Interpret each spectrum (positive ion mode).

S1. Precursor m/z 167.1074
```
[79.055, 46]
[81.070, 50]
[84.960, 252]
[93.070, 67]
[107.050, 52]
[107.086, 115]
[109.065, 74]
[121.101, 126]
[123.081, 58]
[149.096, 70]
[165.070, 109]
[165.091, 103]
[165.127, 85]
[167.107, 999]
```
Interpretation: Ion formula C10H15O2+; adduct and structure open. Retention time: 7.9 min.
Peak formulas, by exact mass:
  167.107 C10H15O2+ (precursor)
  149.096 C10H13O+ (loss of H2O)
  123.081 C8H11O+ (loss of C2H4O)
  121.101 C9H13+ (loss of CH2O2)
  109.065 C7H9O+ (loss of C3H6O)
  107.086 C8H11+ (loss of C2H4O2)
  107.050 C7H7O+ (loss of C3H8O)
  93.070 C7H9+ (loss of C3H6O2)
  81.070 C6H9+ (loss of C4H6O2)
  79.055 C6H7+ (loss of C4H8O2)

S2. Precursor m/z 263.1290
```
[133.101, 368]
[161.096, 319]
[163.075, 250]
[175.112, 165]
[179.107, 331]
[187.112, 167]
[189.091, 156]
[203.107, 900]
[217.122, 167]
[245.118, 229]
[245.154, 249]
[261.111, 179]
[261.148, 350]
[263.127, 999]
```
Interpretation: Likely formula C15H18O4 ([M+H]+, ion C15H19O4+). Retention time: 7.9 min.
Peak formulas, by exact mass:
  263.127 C15H19O4+ (precursor)
  245.118 C15H17O3+ (loss of H2O)
  217.122 C14H17O2+ (loss of CH2O2)
  203.107 C13H15O2+ (loss of C2H4O2)
  189.091 C12H13O2+ (loss of C3H6O2)
  187.112 C13H15O+ (loss of C2H4O3)
  179.107 C11H15O2+ (loss of C4H4O2)
  175.112 C12H15O+ (loss of C3H4O3)
  163.075 C10H11O2+ (loss of C5H8O2)
  161.096 C11H13O+ (loss of C4H6O3)
  133.101 C10H13+ (loss of C5H6O4)

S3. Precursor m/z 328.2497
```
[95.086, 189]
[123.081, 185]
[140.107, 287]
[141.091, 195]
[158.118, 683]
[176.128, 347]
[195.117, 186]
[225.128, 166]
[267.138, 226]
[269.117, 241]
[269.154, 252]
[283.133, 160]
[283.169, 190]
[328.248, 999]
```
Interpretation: Ion formula C18H34NO4+; adduct and structure open. Retention time: 8.0 min.

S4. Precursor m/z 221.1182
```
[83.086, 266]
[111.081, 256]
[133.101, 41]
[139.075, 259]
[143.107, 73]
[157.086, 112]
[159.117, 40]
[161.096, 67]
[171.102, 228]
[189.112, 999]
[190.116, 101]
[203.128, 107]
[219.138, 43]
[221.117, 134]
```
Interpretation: Ion formula C13H17O3+; adduct and structure open. Retention time: 8.1 min.

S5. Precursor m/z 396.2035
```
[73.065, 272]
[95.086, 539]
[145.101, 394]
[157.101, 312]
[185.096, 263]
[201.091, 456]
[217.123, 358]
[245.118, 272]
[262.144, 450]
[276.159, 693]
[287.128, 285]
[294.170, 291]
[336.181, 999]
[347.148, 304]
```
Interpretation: Tentative composition C20H30NO7+. Another ion of the same compound would help confirm this. Retention time: 7.9 min.
Peak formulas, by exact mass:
  347.148 C19H23O6+ (loss of CH7NO)
  336.181 C18H26NO5+ (loss of C2H4O2)
  294.170 C16H24NO4+ (loss of C4H6O3)
  287.128 C17H19O4+ (loss of C3H11NO3)
  276.159 C16H22NO3+ (loss of C4H8O4)
  262.144 C15H20NO3+ (loss of C5H10O4)
  245.118 C15H17O3+ (loss of C5H13NO4)
  217.123 C14H17O2+ (loss of C6H13NO5)
  201.091 C13H13O2+ (loss of C7H17NO5)
  185.096 C13H13O+
  157.101 C12H13+
  145.101 C11H13+
  95.086 C7H11+
  73.065 C4H9O+

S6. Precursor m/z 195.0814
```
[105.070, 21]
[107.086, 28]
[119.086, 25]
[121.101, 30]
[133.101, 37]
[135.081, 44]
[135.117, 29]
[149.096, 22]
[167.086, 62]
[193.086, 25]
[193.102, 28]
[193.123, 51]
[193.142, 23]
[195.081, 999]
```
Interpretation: Tentative composition C14H11O+. This spectrum alone may not be enough to confirm it. Retention time: 7.9 min.

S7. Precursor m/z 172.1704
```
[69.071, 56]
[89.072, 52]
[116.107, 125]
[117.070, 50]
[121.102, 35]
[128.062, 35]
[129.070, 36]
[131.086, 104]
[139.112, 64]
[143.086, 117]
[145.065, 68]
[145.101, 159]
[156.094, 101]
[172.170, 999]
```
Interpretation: Likely formula C10H21NO ([M+H]+, ion C10H22NO+). Retention time: 8.0 min.

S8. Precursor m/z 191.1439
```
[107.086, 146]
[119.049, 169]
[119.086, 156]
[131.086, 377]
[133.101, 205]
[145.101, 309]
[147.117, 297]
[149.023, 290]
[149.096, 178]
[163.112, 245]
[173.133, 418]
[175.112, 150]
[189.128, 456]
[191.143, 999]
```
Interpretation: Ion formula C13H19O+; adduct and structure open. Retention time: 8.1 min.
Peak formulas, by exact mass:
  191.143 C13H19O+ (precursor)
  175.112 C12H15O+ (loss of CH4)
  173.133 C13H17+ (loss of H2O)
  163.112 C11H15O+ (loss of C2H4)
  149.096 C10H13O+ (loss of C3H6)
  147.117 C11H15+ (loss of C2H4O)
  145.101 C11H13+ (loss of C2H6O)
  133.101 C10H13+ (loss of C3H6O)
  131.086 C10H11+ (loss of C3H8O)
  119.086 C9H11+ (loss of C4H8O)
  119.049 C8H7O+ (loss of C5H12)
  107.086 C8H11+ (loss of C5H8O)

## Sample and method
Listed for the study as a whole: Synechococcus, environmental samples
Mass spectrometer: Q Exactive HF-X
Preparation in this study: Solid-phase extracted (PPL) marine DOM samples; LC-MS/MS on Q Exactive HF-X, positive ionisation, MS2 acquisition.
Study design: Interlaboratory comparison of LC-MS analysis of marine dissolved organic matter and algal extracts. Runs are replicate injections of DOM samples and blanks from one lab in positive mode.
Method: positive mode, MS2, Q Exactive HF-X
Data set: DOM Interlab-LCMS 2021 - lab 18
